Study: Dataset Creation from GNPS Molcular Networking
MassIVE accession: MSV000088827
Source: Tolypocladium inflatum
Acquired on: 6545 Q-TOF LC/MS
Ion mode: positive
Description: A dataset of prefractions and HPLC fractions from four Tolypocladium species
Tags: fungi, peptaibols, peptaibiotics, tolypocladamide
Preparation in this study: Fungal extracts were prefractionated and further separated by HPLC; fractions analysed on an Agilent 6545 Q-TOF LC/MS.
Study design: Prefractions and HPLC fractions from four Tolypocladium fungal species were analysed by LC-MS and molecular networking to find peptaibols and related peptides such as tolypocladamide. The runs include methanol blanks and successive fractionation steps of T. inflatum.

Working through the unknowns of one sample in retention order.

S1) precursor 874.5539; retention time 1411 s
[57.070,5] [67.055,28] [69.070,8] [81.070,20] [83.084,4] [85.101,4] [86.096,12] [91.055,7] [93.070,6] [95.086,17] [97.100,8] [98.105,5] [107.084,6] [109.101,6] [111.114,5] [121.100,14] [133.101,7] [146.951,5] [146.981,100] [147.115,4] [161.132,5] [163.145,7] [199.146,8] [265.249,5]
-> Low-mass fragments fit 133.101 C10H13+, 95.086 C7H11+, 93.070 C7H9+, 86.096 C5H12N+, 81.070 C6H9+, 67.055 C5H7+.

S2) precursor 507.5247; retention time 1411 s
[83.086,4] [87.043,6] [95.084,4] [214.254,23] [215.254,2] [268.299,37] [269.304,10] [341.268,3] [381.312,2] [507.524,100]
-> Ion C33H67N2O+, likely [M+H]+ of C33H66N2O; structure open. A better scan would help confirm this. (p = 0.90).
Fragment ions: 507.524 precursor | 268.299 C18H38N+ | 214.254 C14H32N+ | 83.086 C6H11+
Candidates for C33H66N2O [M+H]+, with the chance of each: CCCCCCCCC=CCCCCCCCCNC(=O)NCCCCCCCCCCCCCC (in silico) (0.18) | not listed (0.82)

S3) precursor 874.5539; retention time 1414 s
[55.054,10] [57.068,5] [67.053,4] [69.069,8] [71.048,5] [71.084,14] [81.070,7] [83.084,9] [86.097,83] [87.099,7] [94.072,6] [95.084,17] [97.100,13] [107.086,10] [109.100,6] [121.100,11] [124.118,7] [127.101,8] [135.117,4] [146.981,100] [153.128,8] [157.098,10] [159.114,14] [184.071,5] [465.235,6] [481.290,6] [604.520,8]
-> Low-mass fragments fit 86.097 C5H12N+, 81.070 C6H9+, 55.054 C4H7+.

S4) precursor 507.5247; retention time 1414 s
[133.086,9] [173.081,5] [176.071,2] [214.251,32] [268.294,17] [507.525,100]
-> Composition C33H67N2O+; not identified further. A better scan would help confirm this.

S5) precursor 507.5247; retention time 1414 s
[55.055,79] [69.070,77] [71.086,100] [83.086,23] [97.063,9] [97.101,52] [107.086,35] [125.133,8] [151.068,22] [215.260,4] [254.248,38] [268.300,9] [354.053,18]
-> Ion C33H67N2O+, likely [M+H]+ of C33H66N2O; structure open. A better scan would help confirm this. (p = 0.90).
Fragment ions: 268.300 C18H38N+ | 254.248 C16H32NO+ | 125.133 C9H17+ | 107.086 C8H11+ | 97.101 C7H13+ | 83.086 C6H11+ | 71.086 C5H11+ | 69.070 C5H9+ | 55.055 C4H7+
Candidates for C33H66N2O [M+H]+, with the chance of each: CCCCCCCCC=CCCCCCCCCNC(=O)NCCCCCCCCCCCCCC (in silico) (0.18) | not listed (0.82)

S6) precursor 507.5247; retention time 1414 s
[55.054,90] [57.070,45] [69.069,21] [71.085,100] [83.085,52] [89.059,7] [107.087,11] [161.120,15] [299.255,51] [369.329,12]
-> Ion C33H67N2O+, likely [M+H]+ of C33H66N2O; structure open. A better scan would help confirm this. (p = 0.90).
Fragment ions: 83.085 C6H11+ | 71.085 C5H11+ | 69.069 C5H9+ | 57.070 C4H9+ | 55.054 C4H7+
Candidates for C33H66N2O [M+H]+, with the chance of each: CCCCCCCCC=CCCCCCCCCNC(=O)NCCCCCCCCCCCCCC (in silico) (0.18) | not listed (0.82)

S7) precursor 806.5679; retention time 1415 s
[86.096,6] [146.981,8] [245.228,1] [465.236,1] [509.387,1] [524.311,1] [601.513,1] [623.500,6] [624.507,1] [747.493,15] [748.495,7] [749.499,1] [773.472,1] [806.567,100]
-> Tentative composition C44H82NNaO8P+. Likely class: Glycerophospholipids. (p = 0.74).
Fragment ions: 806.567 precursor | 747.493 C41H73NaO8P+ loss of C3H9N | 524.311 C26H48NNaO6P+ | 146.981 C2H5NaO4P+ | 86.096 C5H12N+

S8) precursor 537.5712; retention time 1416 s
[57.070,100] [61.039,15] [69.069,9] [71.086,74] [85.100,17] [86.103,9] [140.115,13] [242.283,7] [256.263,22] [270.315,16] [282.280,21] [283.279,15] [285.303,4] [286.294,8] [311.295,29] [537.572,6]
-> Low-mass fragments fit 71.086 C5H11+, 57.070 C4H9+. Formula candidates: C35H73N2O+ (score 0.20, explains 43%).

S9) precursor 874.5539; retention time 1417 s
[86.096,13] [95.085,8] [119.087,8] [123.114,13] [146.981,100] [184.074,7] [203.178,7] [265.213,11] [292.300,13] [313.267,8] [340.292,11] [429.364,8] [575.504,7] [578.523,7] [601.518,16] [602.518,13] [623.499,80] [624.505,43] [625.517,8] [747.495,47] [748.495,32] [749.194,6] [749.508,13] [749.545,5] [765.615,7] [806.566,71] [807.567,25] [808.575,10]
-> Low-mass fragments fit 95.085 C7H11+, 86.096 C5H12N+.

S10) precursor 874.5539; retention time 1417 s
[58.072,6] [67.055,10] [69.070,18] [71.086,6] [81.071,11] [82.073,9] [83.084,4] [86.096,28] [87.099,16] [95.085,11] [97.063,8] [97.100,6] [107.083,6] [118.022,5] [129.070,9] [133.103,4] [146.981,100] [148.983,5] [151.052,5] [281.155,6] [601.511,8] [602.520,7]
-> Low-mass fragments fit 129.070 C10H9+, 86.096 C5H12N+, 71.086 C5H11+, 69.070 C5H9+, 67.055 C5H7+. Commonly read as 86.096 (leucine or isoleucine immonium), though other structures fit.

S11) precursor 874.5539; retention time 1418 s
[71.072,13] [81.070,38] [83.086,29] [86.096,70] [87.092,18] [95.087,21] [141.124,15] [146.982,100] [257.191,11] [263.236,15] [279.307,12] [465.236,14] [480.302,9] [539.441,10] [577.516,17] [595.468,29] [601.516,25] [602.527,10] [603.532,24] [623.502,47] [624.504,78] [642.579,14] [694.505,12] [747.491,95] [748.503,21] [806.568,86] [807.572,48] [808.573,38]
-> Low-mass fragments fit 87.092 C4H11N2+, 86.096 C5H12N+, 83.086 C6H11+, 81.070 C6H9+. Commonly read as 86.096 (leucine or isoleucine immonium), though other structures fit.

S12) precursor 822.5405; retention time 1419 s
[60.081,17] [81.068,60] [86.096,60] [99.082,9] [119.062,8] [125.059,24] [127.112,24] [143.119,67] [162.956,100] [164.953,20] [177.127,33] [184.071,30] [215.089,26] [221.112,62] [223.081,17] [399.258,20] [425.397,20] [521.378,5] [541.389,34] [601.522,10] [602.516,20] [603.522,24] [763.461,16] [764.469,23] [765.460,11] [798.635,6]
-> Low-mass fragments fit 127.112 C8H15O+, 86.096 C5H12N+, 60.081 C3H10N+.

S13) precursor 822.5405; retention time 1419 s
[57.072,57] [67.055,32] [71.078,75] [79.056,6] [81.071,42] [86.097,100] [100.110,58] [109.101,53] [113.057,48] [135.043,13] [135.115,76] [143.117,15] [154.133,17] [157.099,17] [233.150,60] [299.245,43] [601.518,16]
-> Low-mass fragments fit 86.097 C5H12N+, 67.055 C5H7+. Commonly read as 86.097 (leucine or isoleucine immonium), though other structures fit.

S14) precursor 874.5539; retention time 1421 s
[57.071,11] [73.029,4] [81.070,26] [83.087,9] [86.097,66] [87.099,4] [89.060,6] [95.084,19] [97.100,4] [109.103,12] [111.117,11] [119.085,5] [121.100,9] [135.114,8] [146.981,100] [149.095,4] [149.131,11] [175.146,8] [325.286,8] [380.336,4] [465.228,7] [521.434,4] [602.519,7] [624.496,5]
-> Low-mass fragments fit 111.117 C8H15+, 89.060 C4H9O2+, 86.097 C5H12N+, 81.070 C6H9+. Commonly read as 86.097 (leucine or isoleucine immonium), though other structures fit.

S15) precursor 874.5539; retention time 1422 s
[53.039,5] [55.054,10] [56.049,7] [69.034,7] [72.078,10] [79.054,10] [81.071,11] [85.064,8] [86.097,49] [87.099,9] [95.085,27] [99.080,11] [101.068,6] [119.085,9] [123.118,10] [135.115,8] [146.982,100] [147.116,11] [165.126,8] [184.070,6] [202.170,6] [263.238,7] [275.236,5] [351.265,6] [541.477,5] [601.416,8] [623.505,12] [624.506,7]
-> Low-mass fragments fit 119.085 C9H11+, 86.097 C5H12N+, 79.054 C6H7+, 56.049 C3H6N+, 55.054 C4H7+, 53.039 C4H5+. Commonly read as 86.097 (leucine or isoleucine immonium), though other structures fit.
